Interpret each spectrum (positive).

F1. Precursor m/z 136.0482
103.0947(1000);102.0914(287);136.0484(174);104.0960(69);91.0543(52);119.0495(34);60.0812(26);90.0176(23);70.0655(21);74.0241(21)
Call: Best ion formula, uncertain: C4H7N3NaO+. Another ion of the same compound would help confirm this. Retention 15 s.

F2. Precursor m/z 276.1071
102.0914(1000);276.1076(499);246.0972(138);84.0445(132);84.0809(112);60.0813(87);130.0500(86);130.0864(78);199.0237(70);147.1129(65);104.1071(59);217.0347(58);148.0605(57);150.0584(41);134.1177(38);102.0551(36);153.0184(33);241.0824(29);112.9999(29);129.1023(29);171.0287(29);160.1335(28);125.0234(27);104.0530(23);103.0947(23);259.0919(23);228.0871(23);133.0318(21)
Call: Candidate ion formulas, none certain: C11H18NO7+, score 0.66. Under C11H18NO7+: fragments: 246.0972 C10H16NO6+, 217.0347 C8H9O7+, 199.0237 C8H7O6+, 148.0605 C5H10NO4+, 130.0864 C6H12NO2+, 130.0500 C5H8NO3+, 104.1071 C5H14NO+, 102.0914 C5H12NO+, 84.0809 C5H10N+, 84.0445 C4H6NO+, 60.0813 C3H10N+. Losses from the precursor: CH2O to 246.0972. Retention 18 s.

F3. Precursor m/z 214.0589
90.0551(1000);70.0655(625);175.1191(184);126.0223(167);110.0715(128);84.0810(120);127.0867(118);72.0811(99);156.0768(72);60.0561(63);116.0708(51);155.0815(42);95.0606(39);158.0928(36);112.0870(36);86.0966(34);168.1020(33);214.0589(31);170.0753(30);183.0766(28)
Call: Best ion formula, uncertain: C6H13KN3O3+. A better scan would help confirm this. Retention 18 s.
Chance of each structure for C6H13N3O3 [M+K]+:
Citrulline, NC(=O)NCCCC(N)C(=O)O, p=0.18
none of these, p=0.82
Fragment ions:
m/z 70.0655 C4H8N+ (loss of C2H5KN2O3)
m/z 72.0811 C4H10N+ (loss of C2H3KN2O3)
m/z 84.0810 C5H10N+ (loss of CH3KN2O3)
m/z 90.0551 C3H8NO2+ (loss of C3H5KN2O)
m/z 110.0715 C5H8N3+ (loss of CH5KO3)
m/z 116.0708 C5H10NO2+ (loss of CH3KN2O)
m/z 127.0867 C6H11N2O+ (loss of H2KNO2)
m/z 156.0768 C6H10N3O2+ (loss of H3KO)
m/z 214.0589 C6H13KN3O3+ precursor

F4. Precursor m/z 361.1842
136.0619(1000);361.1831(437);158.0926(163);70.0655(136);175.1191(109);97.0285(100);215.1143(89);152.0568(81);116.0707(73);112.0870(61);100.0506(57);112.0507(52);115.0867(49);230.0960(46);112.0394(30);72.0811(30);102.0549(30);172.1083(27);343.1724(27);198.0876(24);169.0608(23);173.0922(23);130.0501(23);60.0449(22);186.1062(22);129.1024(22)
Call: Best ion formula, uncertain: C13H25N6O6+. Retention 19 s.
Fragment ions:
m/z 70.0655 C4H8N+
m/z 97.0285 C5H5O2+
m/z 100.0506 C3H6N3O+
m/z 112.0507 C4H6N3O+
m/z 112.0870 C5H10N3+
m/z 115.0867 C5H11N2O+
m/z 116.0707 C5H10NO2+
m/z 136.0619 C5H6N5+
m/z 152.0568 C5H6N5O+
m/z 158.0926 C6H12N3O2+
m/z 175.1191 C6H15N4O2+ (loss of C7H10N2O4)
m/z 215.1143 C8H15N4O3+ (loss of C5H10N2O3)
m/z 361.1831 C13H25N6O6+ precursor

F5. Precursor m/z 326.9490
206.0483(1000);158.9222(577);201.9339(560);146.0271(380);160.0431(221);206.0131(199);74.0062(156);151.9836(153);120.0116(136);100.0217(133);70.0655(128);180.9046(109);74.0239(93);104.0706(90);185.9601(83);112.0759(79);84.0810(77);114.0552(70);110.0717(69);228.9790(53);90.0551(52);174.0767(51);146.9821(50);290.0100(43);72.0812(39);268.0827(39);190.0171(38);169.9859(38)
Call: Likely inorganic or metal-containing ion. A better scan would help confirm this. Retention 19 s.

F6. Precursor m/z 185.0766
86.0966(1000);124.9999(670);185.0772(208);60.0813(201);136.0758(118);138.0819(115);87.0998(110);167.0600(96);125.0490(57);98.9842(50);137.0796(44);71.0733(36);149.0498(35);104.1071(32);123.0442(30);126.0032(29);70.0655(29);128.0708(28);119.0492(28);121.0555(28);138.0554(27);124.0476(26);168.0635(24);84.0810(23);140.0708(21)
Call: Composition C5H15NO4P+; not identified further. What was isolated is the M+1 isotope of that ion. Retention 20 s.

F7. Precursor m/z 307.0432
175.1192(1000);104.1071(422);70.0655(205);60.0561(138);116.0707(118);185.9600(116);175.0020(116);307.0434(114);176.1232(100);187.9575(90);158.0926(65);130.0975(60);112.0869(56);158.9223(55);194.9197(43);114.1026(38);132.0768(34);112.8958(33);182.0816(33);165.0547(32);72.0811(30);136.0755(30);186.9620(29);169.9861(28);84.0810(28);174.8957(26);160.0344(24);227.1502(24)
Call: Losses from the precursor: C5H8O4 to 175.0020. Low-mass fragments fit 158.0926 C6H12N3O2+, 116.0707 C5H10NO2+, 112.0869 C5H10N3+, 104.1071 C5H14NO+, 70.0655 C4H8N+. Retention 17 s.

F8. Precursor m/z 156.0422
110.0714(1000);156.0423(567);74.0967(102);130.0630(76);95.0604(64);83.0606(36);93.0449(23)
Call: Likely inorganic or metal-containing ion. A better scan would help confirm this. Retention 15 s.

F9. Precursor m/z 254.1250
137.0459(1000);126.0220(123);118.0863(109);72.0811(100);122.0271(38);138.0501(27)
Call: Best ion formula, uncertain: C10H16N5O3+. Retention 20 s.
Chance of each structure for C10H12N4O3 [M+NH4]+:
Didanosine, O=c1nc[nH]c2c1ncn2C1CCC(CO)O1, p=0.30
none of these, p=0.70
Fragment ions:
m/z 72.0811 C4H10N+ (loss of C6H6N4O3)
m/z 118.0863 C5H12NO2+ (loss of C5H4N4O)
m/z 137.0459 C5H5N4O+ (loss of C5H11NO2)

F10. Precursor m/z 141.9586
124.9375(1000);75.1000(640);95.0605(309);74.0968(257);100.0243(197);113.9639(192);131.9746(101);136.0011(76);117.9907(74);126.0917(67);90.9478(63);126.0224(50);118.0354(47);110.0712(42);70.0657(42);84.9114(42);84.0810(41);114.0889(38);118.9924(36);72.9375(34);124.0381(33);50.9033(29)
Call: Losses from the precursor: CO to 113.9639. Retention 14 s.

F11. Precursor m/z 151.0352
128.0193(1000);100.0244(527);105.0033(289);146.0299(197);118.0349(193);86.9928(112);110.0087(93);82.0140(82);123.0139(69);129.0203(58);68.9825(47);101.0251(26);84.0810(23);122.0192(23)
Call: Reads as magnesium adduct ion (MgC5H7N2O2+). Retention 12 s.

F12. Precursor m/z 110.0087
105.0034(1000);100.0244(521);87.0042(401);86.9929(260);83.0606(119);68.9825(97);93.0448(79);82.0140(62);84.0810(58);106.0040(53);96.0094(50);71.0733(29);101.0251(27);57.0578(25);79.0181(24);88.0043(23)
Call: Reads as magnesium adduct ion (MgC3H4NO2+). Retention 13 s.

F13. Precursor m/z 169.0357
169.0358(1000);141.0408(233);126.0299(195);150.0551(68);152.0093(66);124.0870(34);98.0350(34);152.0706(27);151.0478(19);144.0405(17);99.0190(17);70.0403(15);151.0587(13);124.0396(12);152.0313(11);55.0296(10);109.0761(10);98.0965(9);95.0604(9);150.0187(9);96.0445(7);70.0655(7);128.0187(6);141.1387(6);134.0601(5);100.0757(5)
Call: Tentatively Uric acid, O=c1[nH]c(=O)c2[nH]c(O)nc2[nH]1 (C5H4N4O3, [M+H]+). Class: Imidazopyrimidines. Retention 19 s.
Chance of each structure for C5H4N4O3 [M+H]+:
Uric acid, O=c1[nH]c(=O)c2[nH]c(O)nc2[nH]1, p=0.61
2,4-dihydro-1H-pyrazolo[4,3-d]pyrimidine-3,5,7-trione, O=c1[nH]c(=O)c2[nH][nH]c(=O)c2[nH]1, p=0.12
3-hydroxy-7,9-dihydropurine-2,8-dione, O=c1[nH]c2cnc(=O)n(O)c2[nH]1, p=0.04
(2,4,6-trioxo-1,3-diazinan-5-yl)cyanamide, N#CNC1C(=O)NC(=O)NC1=O, p=0.03
none of these, p=0.20
Fragment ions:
m/z 55.0296 C2H3N2+ (loss of C3H2N2O3)
m/z 98.0350 C3H4N3O+ (loss of C2HNO2)
m/z 99.0190 C3H3N2O2+ (loss of C2H2N2O)
m/z 126.0299 C4H4N3O2+ (loss of HNCO)
m/z 141.0408 C4H5N4O2+ (loss of CO)
m/z 169.0358 C5H5N4O3+ precursor

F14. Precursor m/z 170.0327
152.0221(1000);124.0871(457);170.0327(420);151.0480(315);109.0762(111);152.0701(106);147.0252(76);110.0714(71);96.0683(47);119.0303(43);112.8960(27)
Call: Tentatively Creatine, CN(CC(=O)O)C(=N)N (C4H9N3O2, [M+K]+). Class: Carboxylic acids and derivatives. Another ion of the same compound would help confirm this. Retention 16 s.
Fragment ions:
m/z 152.0221 C4H7KN3O+ (loss of H2O)
m/z 170.0327 C4H9KN3O2+ precursor

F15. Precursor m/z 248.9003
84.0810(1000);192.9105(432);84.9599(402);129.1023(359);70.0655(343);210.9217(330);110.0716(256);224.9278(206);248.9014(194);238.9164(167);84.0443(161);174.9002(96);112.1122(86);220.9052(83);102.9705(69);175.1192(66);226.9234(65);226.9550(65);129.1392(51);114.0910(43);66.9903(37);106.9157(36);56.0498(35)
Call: Likely inorganic or metal-containing ion. A better scan would help confirm this. Retention 12 s.
